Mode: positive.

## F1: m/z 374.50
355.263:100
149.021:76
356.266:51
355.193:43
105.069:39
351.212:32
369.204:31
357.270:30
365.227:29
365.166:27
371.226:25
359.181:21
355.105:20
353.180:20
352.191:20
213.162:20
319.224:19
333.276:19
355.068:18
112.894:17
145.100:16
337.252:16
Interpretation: Likely siloxane background ion. A better scan would help confirm this. tR 14.2 min.

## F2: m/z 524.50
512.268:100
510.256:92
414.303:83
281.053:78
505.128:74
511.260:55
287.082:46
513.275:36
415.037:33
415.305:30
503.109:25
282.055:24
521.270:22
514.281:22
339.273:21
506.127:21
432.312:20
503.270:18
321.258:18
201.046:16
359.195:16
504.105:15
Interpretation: Likely siloxane background ion. A better scan would help confirm this. tR 14.2 min.

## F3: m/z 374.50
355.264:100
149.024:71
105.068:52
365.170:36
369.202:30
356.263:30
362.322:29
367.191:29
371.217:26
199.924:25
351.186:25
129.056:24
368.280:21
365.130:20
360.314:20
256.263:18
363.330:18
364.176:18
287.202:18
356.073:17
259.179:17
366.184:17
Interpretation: Likely siloxane background ion. A better scan would help confirm this. tR 14.2 min.

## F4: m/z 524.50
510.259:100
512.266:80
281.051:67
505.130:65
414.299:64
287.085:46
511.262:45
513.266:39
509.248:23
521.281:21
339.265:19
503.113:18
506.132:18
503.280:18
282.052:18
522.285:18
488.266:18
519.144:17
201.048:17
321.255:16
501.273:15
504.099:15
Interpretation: Likely siloxane background ion. A better scan would help confirm this. tR 14.2 min.

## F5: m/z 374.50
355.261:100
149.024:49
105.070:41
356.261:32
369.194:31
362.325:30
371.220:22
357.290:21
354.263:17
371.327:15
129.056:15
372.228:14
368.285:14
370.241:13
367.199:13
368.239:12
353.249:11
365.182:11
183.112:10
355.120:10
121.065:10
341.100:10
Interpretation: Likely siloxane background ion. A better scan would help confirm this. tR 14.2 min.

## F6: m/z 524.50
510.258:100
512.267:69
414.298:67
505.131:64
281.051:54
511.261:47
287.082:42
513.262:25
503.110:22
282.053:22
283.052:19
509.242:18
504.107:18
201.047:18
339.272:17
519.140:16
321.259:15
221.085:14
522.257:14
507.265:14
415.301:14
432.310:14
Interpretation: Likely siloxane background ion. A better scan would help confirm this. tR 14.2 min.

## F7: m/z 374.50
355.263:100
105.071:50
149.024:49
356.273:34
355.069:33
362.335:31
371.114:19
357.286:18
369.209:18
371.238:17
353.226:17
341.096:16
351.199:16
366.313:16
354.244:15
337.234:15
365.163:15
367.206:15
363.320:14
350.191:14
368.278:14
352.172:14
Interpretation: Likely siloxane background ion. A better scan would help confirm this. tR 14.2 min.

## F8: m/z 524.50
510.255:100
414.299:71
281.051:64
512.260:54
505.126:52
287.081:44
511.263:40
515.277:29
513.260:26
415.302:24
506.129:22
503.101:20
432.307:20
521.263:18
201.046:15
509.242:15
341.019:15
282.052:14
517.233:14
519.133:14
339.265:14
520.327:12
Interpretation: Likely siloxane background ion. A better scan would help confirm this. tR 14.2 min.

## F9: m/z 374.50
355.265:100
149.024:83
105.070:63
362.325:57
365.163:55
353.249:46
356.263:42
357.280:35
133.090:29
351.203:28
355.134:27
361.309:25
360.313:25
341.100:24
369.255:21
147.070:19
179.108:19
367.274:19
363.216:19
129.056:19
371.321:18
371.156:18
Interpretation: Likely siloxane background ion. A better scan would help confirm this. tR 14.2 min.

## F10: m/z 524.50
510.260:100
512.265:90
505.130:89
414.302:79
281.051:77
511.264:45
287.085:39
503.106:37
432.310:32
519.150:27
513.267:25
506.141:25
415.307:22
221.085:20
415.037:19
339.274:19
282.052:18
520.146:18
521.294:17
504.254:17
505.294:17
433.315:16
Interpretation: Likely siloxane background ion. A better scan would help confirm this. tR 14.2 min.

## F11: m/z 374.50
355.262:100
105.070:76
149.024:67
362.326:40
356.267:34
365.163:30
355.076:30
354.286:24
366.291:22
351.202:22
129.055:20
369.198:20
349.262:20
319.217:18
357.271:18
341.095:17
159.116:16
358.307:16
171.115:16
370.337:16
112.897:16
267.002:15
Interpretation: Likely siloxane background ion. A better scan would help confirm this. tR 14.2 min.

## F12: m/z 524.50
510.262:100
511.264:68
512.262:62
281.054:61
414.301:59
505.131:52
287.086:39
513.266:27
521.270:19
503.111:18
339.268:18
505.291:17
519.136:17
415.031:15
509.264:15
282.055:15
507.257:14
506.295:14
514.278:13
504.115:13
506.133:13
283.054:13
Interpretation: Likely siloxane background ion. A better scan would help confirm this. tR 14.2 min.

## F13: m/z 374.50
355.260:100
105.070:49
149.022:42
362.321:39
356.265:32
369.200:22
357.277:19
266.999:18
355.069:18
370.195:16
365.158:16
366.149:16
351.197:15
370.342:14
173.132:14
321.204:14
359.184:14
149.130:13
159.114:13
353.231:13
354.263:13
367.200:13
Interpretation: Likely siloxane background ion. A better scan would help confirm this. tR 14.2 min.

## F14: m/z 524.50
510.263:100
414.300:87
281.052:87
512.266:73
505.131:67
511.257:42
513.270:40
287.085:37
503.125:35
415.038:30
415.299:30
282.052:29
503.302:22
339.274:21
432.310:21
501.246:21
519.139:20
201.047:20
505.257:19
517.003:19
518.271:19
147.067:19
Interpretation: Likely siloxane background ion. A better scan would help confirm this. tR 14.2 min.

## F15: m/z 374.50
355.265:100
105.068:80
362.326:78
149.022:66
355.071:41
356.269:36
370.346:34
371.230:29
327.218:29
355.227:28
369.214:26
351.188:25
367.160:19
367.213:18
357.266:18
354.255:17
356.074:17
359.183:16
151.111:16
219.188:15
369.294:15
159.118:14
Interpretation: Likely siloxane background ion. A better scan would help confirm this. tR 14.2 min.

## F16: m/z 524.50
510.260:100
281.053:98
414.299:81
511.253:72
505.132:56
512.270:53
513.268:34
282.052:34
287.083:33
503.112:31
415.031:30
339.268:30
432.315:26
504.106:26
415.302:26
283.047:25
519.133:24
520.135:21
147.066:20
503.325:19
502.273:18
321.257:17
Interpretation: Likely siloxane background ion. A better scan would help confirm this. tR 14.2 min.

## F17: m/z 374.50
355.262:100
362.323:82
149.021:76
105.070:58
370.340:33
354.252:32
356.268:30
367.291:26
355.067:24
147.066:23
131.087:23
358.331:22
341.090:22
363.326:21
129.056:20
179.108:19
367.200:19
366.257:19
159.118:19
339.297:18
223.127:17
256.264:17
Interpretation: Likely siloxane background ion. A better scan would help confirm this. tR 14.3 min.

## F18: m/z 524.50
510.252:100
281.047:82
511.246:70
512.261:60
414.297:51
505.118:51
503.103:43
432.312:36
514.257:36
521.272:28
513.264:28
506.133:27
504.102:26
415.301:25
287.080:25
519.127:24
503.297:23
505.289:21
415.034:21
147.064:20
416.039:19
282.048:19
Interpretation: Likely siloxane background ion. A better scan would help confirm this. tR 14.3 min.

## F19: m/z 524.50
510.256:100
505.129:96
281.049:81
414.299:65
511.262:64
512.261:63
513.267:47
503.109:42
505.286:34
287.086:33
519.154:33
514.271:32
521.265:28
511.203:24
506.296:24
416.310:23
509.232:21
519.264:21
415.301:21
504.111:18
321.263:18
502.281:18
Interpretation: Likely siloxane background ion. A better scan would help confirm this. tR 14.3 min.

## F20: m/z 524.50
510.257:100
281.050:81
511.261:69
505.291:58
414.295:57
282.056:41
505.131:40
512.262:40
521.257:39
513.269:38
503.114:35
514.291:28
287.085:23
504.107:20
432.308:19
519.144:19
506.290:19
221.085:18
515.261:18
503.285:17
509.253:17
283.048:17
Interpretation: Likely siloxane background ion. A better scan would help confirm this. tR 14.3 min.

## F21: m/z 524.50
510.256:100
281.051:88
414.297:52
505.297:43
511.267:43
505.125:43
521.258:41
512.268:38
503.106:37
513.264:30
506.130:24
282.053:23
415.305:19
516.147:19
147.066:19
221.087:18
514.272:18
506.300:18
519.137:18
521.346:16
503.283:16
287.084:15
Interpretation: Likely siloxane background ion. A better scan would help confirm this. tR 14.3 min.

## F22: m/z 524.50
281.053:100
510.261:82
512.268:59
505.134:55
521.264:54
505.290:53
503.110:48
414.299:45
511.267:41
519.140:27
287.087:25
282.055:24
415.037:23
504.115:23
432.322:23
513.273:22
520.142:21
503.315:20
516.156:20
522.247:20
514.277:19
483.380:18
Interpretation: Likely siloxane background ion. A better scan would help confirm this. tR 14.3 min.

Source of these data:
Organism or sample type: Homo sapiens
Acquired on: TripleTOF 5600+
Method: SWATH positive mode
Material: serum
Clinical group: NASH without carcinoma
Title: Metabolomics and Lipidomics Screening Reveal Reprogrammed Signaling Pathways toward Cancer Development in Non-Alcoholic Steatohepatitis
